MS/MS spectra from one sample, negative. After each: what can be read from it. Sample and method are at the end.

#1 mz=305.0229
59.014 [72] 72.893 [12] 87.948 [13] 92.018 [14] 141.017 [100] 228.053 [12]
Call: Reads as salt cluster ion (C8H12O8Na3-). This scan alone may not settle the call. (p = 0.95) The spectrum may be mixed. Elutes at 1071 s. CE 30.

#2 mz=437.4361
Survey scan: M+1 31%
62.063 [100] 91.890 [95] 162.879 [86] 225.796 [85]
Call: Ion formula probably C29H57O2-. Some main peaks are unassigned, so the spectrum may be mixed. Elutes at 1068 s. CE 30.

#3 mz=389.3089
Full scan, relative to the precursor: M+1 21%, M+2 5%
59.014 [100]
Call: Candidate ion formulas, none certain: C22H45O3S- (score 0.55, explains 70%). Top candidate: [M-H]- of C22H46O3S. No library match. Elutes at 1070 s. CE 30.

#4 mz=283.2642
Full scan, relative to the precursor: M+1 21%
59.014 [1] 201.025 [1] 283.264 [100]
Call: Composition C18H35O2-; not identified further. May be an in-source fragment. Elutes at 1070 s. CE 30.

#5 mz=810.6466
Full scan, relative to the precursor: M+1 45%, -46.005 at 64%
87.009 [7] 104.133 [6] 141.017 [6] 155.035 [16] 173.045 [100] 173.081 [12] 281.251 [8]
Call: No confident formula. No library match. Elutes at 1068 s. CE 30.

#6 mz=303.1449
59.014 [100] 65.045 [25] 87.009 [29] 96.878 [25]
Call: Ion formula probably C14H23O7-. (p = 0.80) The spectrum may be mixed. Elutes at 1069 s. CE 30.
Assigned peaks: m/z 59.014 C2H3O2-; m/z 87.009 C3H3O3-

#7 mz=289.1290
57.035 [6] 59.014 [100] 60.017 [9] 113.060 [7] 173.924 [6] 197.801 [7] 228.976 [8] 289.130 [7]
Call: Ion formula probably C13H21O7-. (p = 0.80) The spectrum may be mixed. Elutes at 1069 s. CE 30.
Assigned peaks: m/z 57.035 C3H5O-; m/z 59.014 C2H3O2-; m/z 113.060 C6H9O2-; m/z 289.130 C13H21O7- (precursor)

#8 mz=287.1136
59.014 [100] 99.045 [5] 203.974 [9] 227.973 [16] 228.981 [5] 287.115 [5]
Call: Ion formula probably C13H19O7-. (p = 0.56). Elutes at 1068 s. CE 30.
Assigned peaks: m/z 59.014 C2H3O2-; m/z 99.045 C5H7O2-; m/z 287.115 C13H19O7- (precursor)

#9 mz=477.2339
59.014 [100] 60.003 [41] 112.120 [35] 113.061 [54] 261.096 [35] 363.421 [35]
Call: Ion formula probably C22H37O11-. This scan alone may not settle the call. (p = 0.88) The spectrum may be mixed. Elutes at 1069 s. CE 30.
Assigned peaks: m/z 59.014 C2H3O2-; m/z 113.061 C6H9O2-

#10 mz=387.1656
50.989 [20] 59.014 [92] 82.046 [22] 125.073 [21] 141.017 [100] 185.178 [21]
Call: Ion formula probably C18H27O9-. Some main peaks are unassigned, so the spectrum may be mixed. The spectrum may be mixed. Elutes at 1071 s. CE 30.

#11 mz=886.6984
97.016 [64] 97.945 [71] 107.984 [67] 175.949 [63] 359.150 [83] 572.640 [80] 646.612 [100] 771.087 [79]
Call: Tentatively the lipid HexCer 42:1;O3 (C48H93NO9, [M+CH3COO]-). Elutes at 1069 s. CE 30.

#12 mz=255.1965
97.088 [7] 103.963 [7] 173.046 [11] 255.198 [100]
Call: Ion formula probably C15H27O3-. This scan alone may not settle the call. The spectrum may be mixed. Elutes at 1069 s. CE 30.

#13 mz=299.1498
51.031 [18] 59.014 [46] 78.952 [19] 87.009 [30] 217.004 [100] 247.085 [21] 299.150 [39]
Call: Composition C15H23O6-; not identified further. Another ion of the same compound would help confirm this. The spectrum may be mixed. Elutes at 1071 s. CE 30.

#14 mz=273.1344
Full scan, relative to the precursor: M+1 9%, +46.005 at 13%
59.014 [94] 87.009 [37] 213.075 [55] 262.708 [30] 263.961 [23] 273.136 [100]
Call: Composition C13H21O6-; not identified further. This scan alone may not settle the call. (p = 0.97). Elutes at 1071 s. CE 30.
Assigned peaks: m/z 59.014 C2H3O2-; m/z 87.009 C3H3O3-; m/z 273.136 C13H21O6- (precursor)

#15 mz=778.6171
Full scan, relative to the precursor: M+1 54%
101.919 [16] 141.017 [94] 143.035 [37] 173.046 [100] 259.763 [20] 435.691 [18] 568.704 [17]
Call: No confident formula. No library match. Elutes at 1069 s. CE 30.

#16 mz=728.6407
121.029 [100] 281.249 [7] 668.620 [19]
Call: Likely formula C41H83NO5 ([M+CH3COO]-, ion C43H86NO7-). (p = 0.76). Elutes at 1068 s. CE 30.
Assigned peaks: m/z 121.029 C7H5O2-; m/z 281.249 C18H33O2-; m/z 668.620 C41H82NO5- loss of C2H4O2

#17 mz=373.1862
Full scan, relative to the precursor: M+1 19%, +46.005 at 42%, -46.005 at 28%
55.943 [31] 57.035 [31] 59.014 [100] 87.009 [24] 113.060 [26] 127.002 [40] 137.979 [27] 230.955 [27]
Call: Ion formula probably C18H29O8-. (p = 0.71). Elutes at 1071 s. CE 30.
Assigned peaks: m/z 57.035 C3H5O-; m/z 59.014 C2H3O2-; m/z 87.009 C3H3O3-; m/z 113.060 C6H9O2-

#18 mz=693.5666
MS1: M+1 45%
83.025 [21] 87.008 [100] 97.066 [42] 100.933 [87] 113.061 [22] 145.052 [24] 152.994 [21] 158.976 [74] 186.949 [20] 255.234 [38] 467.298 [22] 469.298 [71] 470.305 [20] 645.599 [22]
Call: No confident formula. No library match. Elutes at 1069 s. CE 30.

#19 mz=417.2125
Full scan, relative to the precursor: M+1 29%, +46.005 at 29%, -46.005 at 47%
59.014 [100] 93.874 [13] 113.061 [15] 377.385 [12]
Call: Composition C20H33O9-; not identified further. This scan alone may not settle the call. (p = 0.96). Elutes at 1071 s. CE 30.
Assigned peaks: m/z 59.014 C2H3O2-; m/z 113.061 C6H9O2-

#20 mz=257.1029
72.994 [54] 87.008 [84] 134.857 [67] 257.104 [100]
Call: Ion formula probably C12H17O6-. The spectrum may be mixed. Elutes at 1068 s. CE 30.

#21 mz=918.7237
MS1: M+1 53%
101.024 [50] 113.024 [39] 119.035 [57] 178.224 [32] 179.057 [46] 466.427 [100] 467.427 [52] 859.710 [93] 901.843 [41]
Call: Likely the lipid HexCer 44:0;O4 (C50H99NO10, [M+HCOO]-). (p = 0.75). Elutes at 1071 s. CE 30.
Assigned peaks: m/z 101.024 C4H5O3-; m/z 113.024 C5H5O3-; m/z 119.035 C4H7O4-; m/z 179.057 C6H11O6-; m/z 466.427 C29H56NO3-

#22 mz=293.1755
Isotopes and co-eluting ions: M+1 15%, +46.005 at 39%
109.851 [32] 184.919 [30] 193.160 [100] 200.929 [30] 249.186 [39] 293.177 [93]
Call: Likely formula C17H26O4 ([M-H]-, ion C17H25O4-). (p = 0.72). Elutes at 1071 s. CE 30.
Assigned peaks: m/z 193.160 C13H21O-; m/z 249.186 C16H25O2- loss of CO2; m/z 293.177 C17H25O4- (precursor)

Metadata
Species: Caenorhabditis elegans
Instrument: Thermo Orbitrap ID-X Tribrid
Preparation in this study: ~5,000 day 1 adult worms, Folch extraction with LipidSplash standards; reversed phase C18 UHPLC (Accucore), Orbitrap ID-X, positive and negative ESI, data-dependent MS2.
Sample metadata: medium: NGM plates with OP50, 51 mM NaCl; genotype: osm-8(dr170) ptr-23(dr180) double mutant; method: negative mode lipidomics, C18; time: day 1 adult; material: whole worms (day 1 adults)
Project: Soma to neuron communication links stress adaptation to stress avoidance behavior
